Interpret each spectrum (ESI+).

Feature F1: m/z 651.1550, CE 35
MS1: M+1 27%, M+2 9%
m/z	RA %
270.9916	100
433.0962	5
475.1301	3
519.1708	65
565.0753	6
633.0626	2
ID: Ion formula C29H31O17+; adduct and structure open. This scan alone may not settle the call. Elutes at 64.8 min.

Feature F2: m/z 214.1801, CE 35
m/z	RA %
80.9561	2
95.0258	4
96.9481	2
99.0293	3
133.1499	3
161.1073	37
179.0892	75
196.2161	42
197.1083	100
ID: Tentative composition C12H24NO2+. Some main peaks are unassigned, so the spectrum may be mixed. Elutes at 65.0 min.

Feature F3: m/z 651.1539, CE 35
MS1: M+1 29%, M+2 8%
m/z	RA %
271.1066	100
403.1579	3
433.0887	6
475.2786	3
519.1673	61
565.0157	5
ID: Ranked ion formulas (unconfirmed): C23H32N4O16P+ (score 0.13, explains 79%). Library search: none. Elutes at 65.3 min.

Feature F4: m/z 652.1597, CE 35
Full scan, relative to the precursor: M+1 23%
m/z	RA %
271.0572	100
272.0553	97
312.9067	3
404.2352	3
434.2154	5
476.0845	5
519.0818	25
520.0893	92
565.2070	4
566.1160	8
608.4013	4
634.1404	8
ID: Ranked ion formulas (unconfirmed): C20H35N3O19P+ (score 0.47, explains 76%). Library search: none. Elutes at 65.5 min.

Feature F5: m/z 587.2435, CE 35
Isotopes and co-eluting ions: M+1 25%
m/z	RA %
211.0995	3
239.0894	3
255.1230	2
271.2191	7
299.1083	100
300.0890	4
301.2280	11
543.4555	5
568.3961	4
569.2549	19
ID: No formula scored well. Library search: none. Elutes at 68.8 min.

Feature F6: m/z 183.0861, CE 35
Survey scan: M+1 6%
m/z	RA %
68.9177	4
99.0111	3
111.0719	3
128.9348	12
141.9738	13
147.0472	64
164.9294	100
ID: Tentative composition C6H15O6+. Some main peaks are unassigned, so the spectrum may be mixed. Elutes at 71.1 min.

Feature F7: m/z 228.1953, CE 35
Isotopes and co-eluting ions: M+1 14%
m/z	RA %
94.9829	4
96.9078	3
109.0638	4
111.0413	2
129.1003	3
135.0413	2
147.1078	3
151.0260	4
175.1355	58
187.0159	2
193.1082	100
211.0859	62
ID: Tentative composition C13H26NO2+. Some main peaks are unassigned, so the spectrum may be mixed. Elutes at 71.1 min.

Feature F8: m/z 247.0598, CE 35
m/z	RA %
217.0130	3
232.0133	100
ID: Ion formula C13H11O5+; adduct and structure open. This scan alone may not settle the call. Some main peaks are unassigned, so the spectrum may be mixed. Elutes at 71.3 min.

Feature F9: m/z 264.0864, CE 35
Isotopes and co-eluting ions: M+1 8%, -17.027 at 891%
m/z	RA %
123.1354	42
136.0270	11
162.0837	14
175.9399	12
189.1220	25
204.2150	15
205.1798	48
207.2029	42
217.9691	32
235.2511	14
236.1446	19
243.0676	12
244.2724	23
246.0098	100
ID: Tentative composition C13H14NO5+. This ion alone may not settle the call. Some main peaks are unassigned, so the spectrum may be mixed. Elutes at 71.6 min.

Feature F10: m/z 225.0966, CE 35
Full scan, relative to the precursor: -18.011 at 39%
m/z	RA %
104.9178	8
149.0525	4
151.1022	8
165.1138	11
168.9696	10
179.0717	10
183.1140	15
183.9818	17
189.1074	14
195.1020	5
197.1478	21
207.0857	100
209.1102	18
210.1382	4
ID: Precursor loses H2O to 207.0857. Ranked ion formulas (unconfirmed): C8H17O7+ (score 0.31, explains 16%). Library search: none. Elutes at 71.8 min.

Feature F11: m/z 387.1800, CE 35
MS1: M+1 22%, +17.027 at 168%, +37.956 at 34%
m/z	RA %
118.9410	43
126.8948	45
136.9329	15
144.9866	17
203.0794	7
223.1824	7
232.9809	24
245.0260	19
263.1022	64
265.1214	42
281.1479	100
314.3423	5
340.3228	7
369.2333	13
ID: Tentative composition C22H27O6+. Some main peaks are unassigned, so the spectrum may be mixed. Elutes at 72.6 min.

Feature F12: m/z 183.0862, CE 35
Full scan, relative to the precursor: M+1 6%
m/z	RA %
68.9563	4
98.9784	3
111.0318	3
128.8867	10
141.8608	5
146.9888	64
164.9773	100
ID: Tentative composition C6H15O6+. Some main peaks are unassigned, so the spectrum may be mixed. Elutes at 72.7 min.

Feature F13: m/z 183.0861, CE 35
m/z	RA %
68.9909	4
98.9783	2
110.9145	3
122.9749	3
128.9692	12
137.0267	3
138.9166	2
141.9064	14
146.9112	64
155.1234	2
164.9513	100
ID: Tentative composition C6H15O6+. Some main peaks are unassigned, so the spectrum may be mixed. Elutes at 73.3 min.

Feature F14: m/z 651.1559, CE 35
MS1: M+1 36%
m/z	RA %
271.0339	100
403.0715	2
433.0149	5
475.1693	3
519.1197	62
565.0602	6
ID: Ion formula C29H31O17+; adduct and structure open. This scan alone may not settle the call. Some main peaks are unassigned, so the spectrum may be mixed. Elutes at 74.4 min.

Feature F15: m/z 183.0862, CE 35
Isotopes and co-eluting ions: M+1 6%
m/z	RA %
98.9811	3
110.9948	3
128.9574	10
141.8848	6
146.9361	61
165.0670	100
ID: Tentative composition C6H15O6+. Some main peaks are unassigned, so the spectrum may be mixed. Elutes at 74.9 min.

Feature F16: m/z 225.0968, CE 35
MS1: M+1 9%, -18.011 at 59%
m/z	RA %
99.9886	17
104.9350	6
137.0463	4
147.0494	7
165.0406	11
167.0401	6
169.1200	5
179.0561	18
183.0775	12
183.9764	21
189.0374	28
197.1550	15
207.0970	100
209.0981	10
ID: Precursor loses C2H6O to 179.0561. No formula scored well. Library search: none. Elutes at 75.2 min.

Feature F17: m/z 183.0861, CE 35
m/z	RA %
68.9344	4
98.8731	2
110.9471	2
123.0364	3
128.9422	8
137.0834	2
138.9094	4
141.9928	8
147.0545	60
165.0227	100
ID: Tentative composition C6H15O6+. Some main peaks are unassigned, so the spectrum may be mixed. Elutes at 76.6 min.

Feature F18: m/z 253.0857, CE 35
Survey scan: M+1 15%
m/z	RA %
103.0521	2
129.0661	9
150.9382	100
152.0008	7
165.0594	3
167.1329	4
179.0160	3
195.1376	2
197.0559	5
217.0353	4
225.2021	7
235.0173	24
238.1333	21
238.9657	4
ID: Tentative composition C16H13O3+. This scan alone may not settle the call. Some main peaks are unassigned, so the spectrum may be mixed. Elutes at 76.7 min.

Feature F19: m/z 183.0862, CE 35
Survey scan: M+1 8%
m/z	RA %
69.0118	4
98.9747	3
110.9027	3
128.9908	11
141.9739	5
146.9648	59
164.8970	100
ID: Tentative composition C6H15O6+. Some main peaks are unassigned, so the spectrum may be mixed. Elutes at 77.6 min.

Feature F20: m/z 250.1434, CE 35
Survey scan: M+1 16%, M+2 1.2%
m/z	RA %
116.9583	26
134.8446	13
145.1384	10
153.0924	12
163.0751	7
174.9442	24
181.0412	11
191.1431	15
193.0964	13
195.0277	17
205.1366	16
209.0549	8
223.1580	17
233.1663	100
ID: Tentative composition C14H20NO3+. Some main peaks are unassigned, so the spectrum may be mixed. Elutes at 78.0 min.

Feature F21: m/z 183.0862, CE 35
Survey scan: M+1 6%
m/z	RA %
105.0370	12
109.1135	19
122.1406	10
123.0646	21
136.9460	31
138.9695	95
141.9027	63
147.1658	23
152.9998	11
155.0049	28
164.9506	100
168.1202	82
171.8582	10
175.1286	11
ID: Tentative composition C6H15O6+. Some main peaks are unassigned, so the spectrum may be mixed. Elutes at 78.0 min.

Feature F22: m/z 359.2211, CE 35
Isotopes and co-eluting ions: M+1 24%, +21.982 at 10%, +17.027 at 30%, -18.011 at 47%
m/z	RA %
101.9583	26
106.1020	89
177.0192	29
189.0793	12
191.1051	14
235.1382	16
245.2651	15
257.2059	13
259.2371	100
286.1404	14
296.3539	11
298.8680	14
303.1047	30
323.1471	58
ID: Tentative composition C22H31O4+. Some main peaks are unassigned, so the spectrum may be mixed. Elutes at 78.6 min.

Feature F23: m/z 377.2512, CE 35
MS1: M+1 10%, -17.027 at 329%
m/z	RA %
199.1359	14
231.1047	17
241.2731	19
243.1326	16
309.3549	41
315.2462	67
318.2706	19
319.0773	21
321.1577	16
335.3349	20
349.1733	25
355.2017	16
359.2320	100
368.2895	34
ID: Tentative composition C22H34NO4+. The selected precursor is its M+1 isotope peak. Elutes at 78.7 min.

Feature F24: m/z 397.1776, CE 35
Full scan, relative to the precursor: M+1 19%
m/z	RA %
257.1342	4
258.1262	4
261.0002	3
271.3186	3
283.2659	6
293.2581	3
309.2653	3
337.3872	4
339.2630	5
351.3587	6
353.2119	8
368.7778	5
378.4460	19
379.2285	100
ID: Tentative composition C22H30KO4+. This ion alone may not settle the call. Some main peaks are unassigned, so the spectrum may be mixed. Elutes at 78.8 min.

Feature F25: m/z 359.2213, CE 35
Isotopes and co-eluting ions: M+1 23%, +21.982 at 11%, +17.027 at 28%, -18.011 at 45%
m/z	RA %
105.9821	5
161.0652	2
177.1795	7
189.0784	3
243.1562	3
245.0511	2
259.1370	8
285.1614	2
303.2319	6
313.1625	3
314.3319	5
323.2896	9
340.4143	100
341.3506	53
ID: Tentative composition C22H31O4+. Some main peaks are unassigned, so the spectrum may be mixed. Elutes at 79.0 min.

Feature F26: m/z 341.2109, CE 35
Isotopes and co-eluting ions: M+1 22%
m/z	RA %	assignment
149.0238	81	C8H5O3+
151.1435	4
175.0709	4
177.1241	17
191.1614	24
217.0863	15	C13H13O3+
241.1654	5
243.1748	80	C17H23O+ (loss of C5H6O2)
257.0697	5
259.2625	4
267.1631	6
281.1488	7
285.1313	13
323.1897	100
ID: Tentative composition C22H29O3+. Elutes at 79.0 min.

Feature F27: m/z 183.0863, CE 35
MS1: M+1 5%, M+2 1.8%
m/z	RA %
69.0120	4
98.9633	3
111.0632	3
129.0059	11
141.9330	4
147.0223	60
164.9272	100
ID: Tentative composition C6H15O6+. Some main peaks are unassigned, so the spectrum may be mixed. Elutes at 79.3 min.

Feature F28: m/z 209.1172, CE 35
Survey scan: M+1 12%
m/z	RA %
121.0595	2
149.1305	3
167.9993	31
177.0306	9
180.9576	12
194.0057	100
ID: Tentative composition C12H17O3+. Some main peaks are unassigned, so the spectrum may be mixed. Elutes at 79.7 min.

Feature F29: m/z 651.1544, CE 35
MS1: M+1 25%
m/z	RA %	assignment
271.0228	100
403.2324	3
433.0869	6
475.0815	5
519.1133	62	C24H23O13+
564.8708	4
565.4729	2
632.9086	3
ID: Ion formula C29H31O17+; adduct and structure open. This scan alone may not settle the call. Elutes at 79.9 min.

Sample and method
Listed for the study as a whole: Petroselinum crispum, blank sample
Acquired on: LTQ-FT (Thermo Fisher Scientific)
Sample: cultivar: Paramount; treatment: greenhouse grown, 15N labeled; tissue: shoot
Dataset: LC-MS analysis of parsley
Accession: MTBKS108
